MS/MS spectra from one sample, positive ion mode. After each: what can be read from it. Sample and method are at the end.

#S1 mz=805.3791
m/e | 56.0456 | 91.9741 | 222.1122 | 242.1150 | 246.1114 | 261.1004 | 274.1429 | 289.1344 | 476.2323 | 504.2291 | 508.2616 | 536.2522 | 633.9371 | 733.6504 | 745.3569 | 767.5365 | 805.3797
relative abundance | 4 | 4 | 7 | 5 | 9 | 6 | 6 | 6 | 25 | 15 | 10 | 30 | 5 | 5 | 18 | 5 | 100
ann | - | - | C12H16NO3+ | - | C14H16NO3+ | C14H15NO4+• | C16H20NO3+ | - | C31H30N3O2+ | C32H30N3O3+ | - | C33H34N3O4+ | - | - | C44H49N4O7+ | - | C46H53N4O9+ (precursor)
Call: Ion C46H53N4O9+, likely [M+H]+ of C46H52N4O9; structure open. (p = 0.72). RT 6.5 min.

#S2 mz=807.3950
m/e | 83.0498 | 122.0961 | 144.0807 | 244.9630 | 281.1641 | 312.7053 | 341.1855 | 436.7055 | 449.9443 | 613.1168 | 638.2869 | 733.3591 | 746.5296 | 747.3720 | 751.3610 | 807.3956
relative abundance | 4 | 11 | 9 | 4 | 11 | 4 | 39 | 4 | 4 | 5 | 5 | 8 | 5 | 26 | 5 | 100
ann | C5H7O+ | C8H12N+ | C10H10N+ | - | C18H21N2O+ | - | C20H25N2O3+ | - | - | - | C37H40N3O7+ | C43H49N4O7+ | - | C44H51N4O7+ | C44H51N2O9+ | C46H55N4O9+ (precursor)
Call: Tentatively CCC1=CC2CN(CCc3c([nH]c4ccccc34)C(C(=O)OC)(c3cc4c(cc3OC)N(C=O)C3C(O)(C(=O)OC)C(OC(C)=O)C5(CC)C=CCN6CCC43C65)C2)C1 or a related isomer (C46H54N4O9, [M+H]+). (p = 0.50). RT 6.5 min.
Candidates for C46H54N4O9 [M+H]+, with the chance of each: CCC1=CC2CN(CCc3c([nH]c4ccccc34)C(C(=O)OC)(c3cc4c(cc3OC)N(C=O)C3C(O)(C(=O)OC)C(OC(C)=O)C5(CC)C=CCN6CCC43C65)C2)C1 (34%); C#CC1(O)CC2CN(CCc3c([nH]c4ccccc34)C(C(=O)OC)(c3cc4c(cc3OC)N(C)C3C(O)(C(=O)OC)C(OC(C)=O)C5(CC)C=CCN6CCC43C65)C2)C1 (10%); CCC12CN3CCc4c5n(c6ccccc46)C(C(=O)OC)(c4cc6c(cc4OC)N(C)C4C(O)(C(=O)OC)C(OC(C)=O)C7(CC)C=CCN8CCC64C87)CC(C53)C1O2 (5%); CCC12CN3CCC45C(=Nc6ccccc64)C(C(=O)OC)(c4cc6c(cc4OC)N(C)C4C(O)(C(=O)OC)C(C(=O)OC)C7(CC)C=CCN8CCC64C87)CC(C1O2)C35 (3%); something else (48%)

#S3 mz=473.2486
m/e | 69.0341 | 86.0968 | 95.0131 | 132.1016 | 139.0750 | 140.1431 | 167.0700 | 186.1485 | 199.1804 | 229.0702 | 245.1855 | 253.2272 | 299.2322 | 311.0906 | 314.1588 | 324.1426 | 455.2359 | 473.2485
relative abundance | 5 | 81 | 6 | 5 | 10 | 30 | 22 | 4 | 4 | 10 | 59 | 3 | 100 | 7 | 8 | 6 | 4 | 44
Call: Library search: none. Tentative formulas, best first: C22H37N2O9+, score 0.89. The first would be C22H36N2O9 as [M+H]+. If C22H37N2O9+: main product ions: 324.1426 C16H22NO6+, 314.1588 C15H24NO6+, 299.2322 C16H31N2O3+, 245.1855 C12H25N2O3+, 229.0702 C10H13O6+, 199.1804 C11H23N2O+, 167.0700 C9H11O3+, 140.1431 C9H18N+, 139.0750 C8H11O2+, 132.1016 C6H14NO2+, 95.0131 C5H3O2+, 86.0968 C5H12N+, 69.0341 C4H5O+. RT 6.5 min.

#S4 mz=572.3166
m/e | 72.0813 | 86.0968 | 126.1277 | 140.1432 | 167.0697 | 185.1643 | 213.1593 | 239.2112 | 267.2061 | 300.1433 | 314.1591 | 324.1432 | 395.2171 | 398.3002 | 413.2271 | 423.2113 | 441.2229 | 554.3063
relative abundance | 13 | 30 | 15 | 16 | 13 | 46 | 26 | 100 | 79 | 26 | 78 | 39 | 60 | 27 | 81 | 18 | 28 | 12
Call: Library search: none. Tentative formulas, best first: C27H46N3O10+, score 0.28. Losses from the precursor: H2O to 554.3063. By mass alone: 140.1432 C9H18N+, 126.1277 C8H16N+, 86.0968 C5H12N+, 72.0813 C4H10N+. Often a marker: 86.0968 (leucine or isoleucine immonium); isomers are possible. RT 6.5 min.

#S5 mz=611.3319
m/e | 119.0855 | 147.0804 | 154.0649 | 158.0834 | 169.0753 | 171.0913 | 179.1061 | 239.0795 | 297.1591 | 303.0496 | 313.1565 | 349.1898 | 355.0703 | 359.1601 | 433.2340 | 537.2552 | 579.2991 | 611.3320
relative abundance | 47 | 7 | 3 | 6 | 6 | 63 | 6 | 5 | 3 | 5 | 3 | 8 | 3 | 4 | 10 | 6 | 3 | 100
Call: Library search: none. No confident formula. By mass alone: 171.0913 C11H11N2+, 119.0855 C9H11+. RT 6.5 min.

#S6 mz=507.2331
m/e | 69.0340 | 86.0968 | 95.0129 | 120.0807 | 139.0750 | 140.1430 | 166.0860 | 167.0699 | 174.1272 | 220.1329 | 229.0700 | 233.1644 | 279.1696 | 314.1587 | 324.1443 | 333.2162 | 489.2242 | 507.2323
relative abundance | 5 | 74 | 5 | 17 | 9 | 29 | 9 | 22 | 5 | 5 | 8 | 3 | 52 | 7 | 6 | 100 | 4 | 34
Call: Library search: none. Tentative formulas, best first: C25H35N2O9+, score 0.52. The first would be C25H34N2O9 as [M+H]+. If C25H35N2O9+: fragments: 489.2242 C25H33N2O8+, 333.2162 C19H29N2O3+, 324.1443 C16H22NO6+, 314.1587 C15H24NO6+, 279.1696 C15H23N2O3+, 229.0700 C10H13O6+, 220.1329 C13H18NO2+, 174.1272 C12H16N+, 167.0699 C9H11O3+, 166.0860 C9H12NO2+, 140.1430 C9H18N+, 139.0750 C8H11O2+, 120.0807 C8H10N+, 95.0129 C5H3O2+, 86.0968 C5H12N+, 69.0340 C4H5O+. RT 6.6 min.

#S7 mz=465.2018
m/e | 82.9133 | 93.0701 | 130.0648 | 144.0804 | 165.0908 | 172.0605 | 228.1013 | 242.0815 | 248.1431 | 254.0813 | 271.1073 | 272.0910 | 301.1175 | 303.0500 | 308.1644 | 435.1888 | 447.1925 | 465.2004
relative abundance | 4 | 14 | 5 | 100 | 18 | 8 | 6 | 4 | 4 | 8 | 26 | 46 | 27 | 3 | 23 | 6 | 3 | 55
ann | - | C7H9+ | C9H8N+ | C10H10N+ | C10H13O2+ | C7H10NO4+ | C14H14NO2+ | - | - | C15H12NO3+ | C15H15N2O3+ | C15H14NO4+ | C16H17N2O4+ | - | C20H22NO2+ | - | - | C26H29N2O6+ (precursor)
Call: Ion C26H29N2O6+, likely [M+H]+ of C26H28N2O6; structure open. (p = 0.85). RT 6.6 min.

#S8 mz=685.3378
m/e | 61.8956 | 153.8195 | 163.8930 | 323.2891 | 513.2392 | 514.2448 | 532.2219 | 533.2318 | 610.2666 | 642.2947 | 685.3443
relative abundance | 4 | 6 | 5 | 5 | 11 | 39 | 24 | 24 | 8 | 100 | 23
ann | - | - | - | - | C31H33N2O5+ | C31H34N2O5+• | C33H30N3O4+ | C35H33O5+ | C39H36N3O4+ | C40H40N3O5+ | C42H45N4O5+ (precursor)
Call: Ion formula probably C42H45N4O5+. This scan alone may not settle the call. (p = 0.90). RT 6.7 min.

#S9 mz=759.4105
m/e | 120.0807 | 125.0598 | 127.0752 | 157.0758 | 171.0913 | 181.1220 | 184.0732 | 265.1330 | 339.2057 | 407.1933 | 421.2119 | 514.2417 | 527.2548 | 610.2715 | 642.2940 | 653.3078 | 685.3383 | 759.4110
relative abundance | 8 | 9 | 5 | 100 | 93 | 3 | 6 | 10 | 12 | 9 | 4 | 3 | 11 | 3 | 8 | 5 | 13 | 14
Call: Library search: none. No confident formula. By mass alone: 171.0913 C11H11N2+, 157.0758 C10H9N2+, 127.0752 C7H11O2+, 125.0598 C7H9O2+, 120.0807 C8H10N+. RT 6.7 min.

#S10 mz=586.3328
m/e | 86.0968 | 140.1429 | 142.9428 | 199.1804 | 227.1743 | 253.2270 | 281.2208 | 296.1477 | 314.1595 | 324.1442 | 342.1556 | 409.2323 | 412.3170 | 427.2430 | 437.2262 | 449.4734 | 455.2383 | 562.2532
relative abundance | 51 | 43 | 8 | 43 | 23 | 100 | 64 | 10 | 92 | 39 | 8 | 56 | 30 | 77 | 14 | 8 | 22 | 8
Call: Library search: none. No confident formula. By mass alone: 140.1429 C9H18N+, 86.0968 C5H12N+. Often a marker: 86.0968 (leucine or isoleucine immonium); isomers are possible. RT 6.8 min.

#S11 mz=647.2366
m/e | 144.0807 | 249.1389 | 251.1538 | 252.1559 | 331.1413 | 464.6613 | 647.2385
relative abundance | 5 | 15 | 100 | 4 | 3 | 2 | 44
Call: Ion formula probably C32H39O14+. This scan alone may not settle the call. Some main peaks are unassigned, so the spectrum may be mixed. RT 6.8 min.

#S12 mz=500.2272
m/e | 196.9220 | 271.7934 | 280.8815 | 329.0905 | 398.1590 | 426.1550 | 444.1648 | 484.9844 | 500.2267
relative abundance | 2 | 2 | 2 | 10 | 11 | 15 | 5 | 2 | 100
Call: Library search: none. Tentative formulas, best first: C27H34NO8+, score 0.66. If C27H34NO8+: peaks explained: 444.1648 C23H26NO8+, 426.1550 C23H24NO7+, 398.1590 C22H24NO6+. Losses from the precursor: C4H8 to 444.1648. RT 6.8 min.

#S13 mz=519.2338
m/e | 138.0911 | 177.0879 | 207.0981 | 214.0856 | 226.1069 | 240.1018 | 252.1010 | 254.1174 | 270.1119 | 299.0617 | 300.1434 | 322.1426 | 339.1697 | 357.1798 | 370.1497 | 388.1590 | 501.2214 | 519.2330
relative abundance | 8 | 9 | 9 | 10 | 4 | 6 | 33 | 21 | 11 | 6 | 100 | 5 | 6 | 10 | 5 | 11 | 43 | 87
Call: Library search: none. No confident formula. Losses from the precursor: H2O to 501.2214. RT 6.9 min.

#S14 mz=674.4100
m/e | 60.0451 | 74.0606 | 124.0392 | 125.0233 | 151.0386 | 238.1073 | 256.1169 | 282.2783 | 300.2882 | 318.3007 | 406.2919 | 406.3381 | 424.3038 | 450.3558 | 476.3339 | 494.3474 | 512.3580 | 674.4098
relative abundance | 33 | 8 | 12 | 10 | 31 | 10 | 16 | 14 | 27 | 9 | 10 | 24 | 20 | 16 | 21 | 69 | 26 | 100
ann | C2H6NO+ | C3H8NO+ | C6H6NO2+ | C6H5O3+ | C8H7O3+ | C12H16NO4+ | C12H18NO5+ | C18H36NO+ | C18H38NO2+ | C18H40NO3+ | - | - | C24H42NO5+ | C27H48NO4+ | - | C28H48NO6+ | C28H50NO7+ | C34H60NO12+ (precursor)
Call: Ion formula probably C34H60NO12+. (p = 0.65). RT 6.9 min.

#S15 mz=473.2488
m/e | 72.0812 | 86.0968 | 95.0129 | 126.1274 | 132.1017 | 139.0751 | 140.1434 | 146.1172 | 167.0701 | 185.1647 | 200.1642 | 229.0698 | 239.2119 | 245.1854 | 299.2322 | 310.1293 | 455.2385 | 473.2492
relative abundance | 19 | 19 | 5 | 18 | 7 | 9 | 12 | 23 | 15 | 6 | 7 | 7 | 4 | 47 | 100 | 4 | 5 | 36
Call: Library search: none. Tentative formulas, best first: C22H37N2O9+, score 0.67. The first would be C22H36N2O9 as [M+H]+. If C22H37N2O9+: fragments: 455.2385 C22H35N2O8+, 299.2322 C16H31N2O3+, 245.1854 C12H25N2O3+, 239.2119 C14H27N2O+, 229.0698 C10H13O6+, 200.1642 C11H22NO2+, 185.1647 C10H21N2O+, 167.0701 C9H11O3+, 146.1172 C7H16NO2+, 140.1434 C9H18N+, 139.0751 C8H11O2+, 132.1017 C6H14NO2+, 126.1274 C8H16N+, 95.0129 C5H3O2+, 86.0968 C5H12N+, 72.0812 C4H10N+. RT 6.9 min.

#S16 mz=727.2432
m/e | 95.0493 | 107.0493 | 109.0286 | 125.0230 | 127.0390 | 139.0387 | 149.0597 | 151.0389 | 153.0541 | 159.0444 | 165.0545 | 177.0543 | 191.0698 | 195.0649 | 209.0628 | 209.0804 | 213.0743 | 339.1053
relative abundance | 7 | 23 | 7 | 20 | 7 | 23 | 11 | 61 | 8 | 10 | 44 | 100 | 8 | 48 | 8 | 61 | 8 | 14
ann | C6H7O+ | C7H7O+ | C6H5O2+ | C6H5O3+ | C6H7O3+ | C7H7O3+ | C9H9O2+ | C8H7O3+ | C8H9O3+ | C10H7O2+ | C9H9O3+ | C10H9O3+ | C11H11O3+ | C10H11O4+ | - | C11H13O4+ | - | -
Call: Ion C33H43O18+, likely [M+H]+ of C33H42O18; structure open. (p = 0.80). RT 6.9 min.

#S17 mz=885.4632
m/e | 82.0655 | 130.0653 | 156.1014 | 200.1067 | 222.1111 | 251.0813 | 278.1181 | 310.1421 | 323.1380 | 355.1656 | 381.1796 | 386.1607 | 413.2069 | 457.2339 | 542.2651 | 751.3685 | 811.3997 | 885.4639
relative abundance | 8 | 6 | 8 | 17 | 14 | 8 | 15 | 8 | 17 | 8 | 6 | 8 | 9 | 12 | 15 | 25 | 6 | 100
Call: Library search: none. No confident formula. By mass alone: 130.0653 C9H8N+, 82.0655 C5H8N+. Often a marker: 130.0653 (indole methylene); isomers are possible. RT 7.0 min.

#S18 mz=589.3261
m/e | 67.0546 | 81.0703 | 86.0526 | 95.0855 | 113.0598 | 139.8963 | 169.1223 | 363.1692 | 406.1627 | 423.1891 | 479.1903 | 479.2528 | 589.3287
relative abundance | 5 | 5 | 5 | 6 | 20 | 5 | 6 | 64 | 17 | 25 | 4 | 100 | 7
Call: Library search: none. No confident formula. By mass alone: 169.1223 C10H17O2+, 113.0598 C6H9O2+, 95.0855 C7H11+. RT 7.0 min.

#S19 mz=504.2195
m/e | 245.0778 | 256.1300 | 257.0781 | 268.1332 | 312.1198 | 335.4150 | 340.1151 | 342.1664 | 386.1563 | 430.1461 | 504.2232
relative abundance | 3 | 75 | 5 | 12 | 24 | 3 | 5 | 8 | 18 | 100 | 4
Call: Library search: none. Tentative formulas, best first: C24H35NNaO9+, score 0.21. RT 7.0 min.

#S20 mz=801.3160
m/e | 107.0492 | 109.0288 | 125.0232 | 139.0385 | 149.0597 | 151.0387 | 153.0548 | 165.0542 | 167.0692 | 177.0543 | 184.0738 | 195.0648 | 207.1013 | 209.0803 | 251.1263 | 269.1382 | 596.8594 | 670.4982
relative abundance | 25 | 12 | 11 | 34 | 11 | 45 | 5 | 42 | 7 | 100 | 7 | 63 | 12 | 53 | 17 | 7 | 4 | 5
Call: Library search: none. No confident formula. By mass alone: 125.0232 C6H5O3+, 109.0288 C6H5O2+, 107.0492 C7H7O+. RT 7.0 min.

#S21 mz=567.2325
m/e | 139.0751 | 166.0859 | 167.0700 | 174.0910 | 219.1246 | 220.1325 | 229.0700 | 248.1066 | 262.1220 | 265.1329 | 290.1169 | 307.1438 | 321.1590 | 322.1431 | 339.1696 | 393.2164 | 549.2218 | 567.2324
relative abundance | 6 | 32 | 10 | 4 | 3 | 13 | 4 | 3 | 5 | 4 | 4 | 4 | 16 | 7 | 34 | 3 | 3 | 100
ann | C8H11O2+ | C9H12NO2+ | C9H11O3+ | C11H12NO+ | - | C13H18NO2+ | C10H13O6+ | C17H14NO+ | C18H16NO+ | C17H17N2O+ | C19H16NO2+ | C19H19N2O2+ | C20H21N2O2+ | C20H20NO3+ | C20H23N2O3+ | C24H29N2O3+ | C30H33N2O8+ | C30H35N2O9+ (precursor)
Call: Ion formula probably C30H35N2O9+. (p = 0.50). RT 7.2 min.

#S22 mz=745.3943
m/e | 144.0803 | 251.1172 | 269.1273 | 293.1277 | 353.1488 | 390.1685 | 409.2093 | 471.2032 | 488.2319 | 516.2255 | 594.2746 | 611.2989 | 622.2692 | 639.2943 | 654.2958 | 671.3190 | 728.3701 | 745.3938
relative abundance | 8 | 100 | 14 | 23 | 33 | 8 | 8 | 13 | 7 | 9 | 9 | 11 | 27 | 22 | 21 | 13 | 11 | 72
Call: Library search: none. Tentative formulas, best first: C45H53N4O6+, score 0.11. Losses from the precursor: NH3 to 728.3701. By mass alone: 144.0803 C10H10N+. RT 7.2 min.

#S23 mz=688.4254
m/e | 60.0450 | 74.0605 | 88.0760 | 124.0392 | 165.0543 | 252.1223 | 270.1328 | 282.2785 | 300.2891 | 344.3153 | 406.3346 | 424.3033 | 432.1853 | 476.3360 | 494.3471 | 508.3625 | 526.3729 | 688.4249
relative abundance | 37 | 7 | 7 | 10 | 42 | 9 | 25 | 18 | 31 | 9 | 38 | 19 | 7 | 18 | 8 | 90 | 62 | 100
ann | C2H6NO+ | C3H8NO+ | C4H10NO+ | C6H6NO2+ | C9H9O3+ | C13H18NO4+ | C13H20NO5+ | C18H36NO+ | C18H38NO2+ | C20H42NO3+ | - | - | C19H30NO10+ | C28H46NO5+ | C28H48NO6+ | C29H50NO6+ | C29H52NO7+ | C35H62NO12+ (precursor)
Call: Ion formula probably C35H62NO12+. (p = 0.65). RT 7.2 min.

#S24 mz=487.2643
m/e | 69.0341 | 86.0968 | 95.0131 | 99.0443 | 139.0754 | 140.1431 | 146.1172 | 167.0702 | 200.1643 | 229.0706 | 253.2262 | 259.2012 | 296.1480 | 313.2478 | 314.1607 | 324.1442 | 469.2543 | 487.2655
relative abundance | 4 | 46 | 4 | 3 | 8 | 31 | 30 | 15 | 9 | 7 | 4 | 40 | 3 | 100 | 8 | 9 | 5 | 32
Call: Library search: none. Tentative formulas, best first: C23H39N2O9+, score 0.63. The first would be C23H38N2O9 as [M+H]+. If C23H39N2O9+: peaks explained: 469.2543 C23H37N2O8+, 324.1442 C16H22NO6+, 314.1607 C15H24NO6+, 313.2478 C17H33N2O3+, 259.2012 C13H27N2O3+, 253.2262 C15H29N2O+, 229.0706 C10H13O6+, 200.1643 C11H22NO2+, 167.0702 C9H11O3+, 146.1172 C7H16NO2+, 140.1431 C9H18N+, 139.0754 C8H11O2+, 86.0968 C5H12N+, 69.0341 C4H5O+. RT 7.3 min.

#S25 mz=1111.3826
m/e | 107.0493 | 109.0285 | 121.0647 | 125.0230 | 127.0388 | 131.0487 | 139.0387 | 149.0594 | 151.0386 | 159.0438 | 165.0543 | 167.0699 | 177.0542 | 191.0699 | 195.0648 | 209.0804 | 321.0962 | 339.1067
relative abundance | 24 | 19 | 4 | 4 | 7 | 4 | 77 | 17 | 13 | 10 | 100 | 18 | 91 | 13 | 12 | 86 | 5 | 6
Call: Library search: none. No confident formula. By mass alone: 109.0285 C6H5O2+, 107.0493 C7H7O+. RT 7.3 min.

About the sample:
Source: Catharanthus roseus
MS platform: Orbitrap Fusion
Sample metadata: setting: botanical garden, adult live plants; material: flower
Title: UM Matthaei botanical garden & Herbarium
Tags: Plant peptides
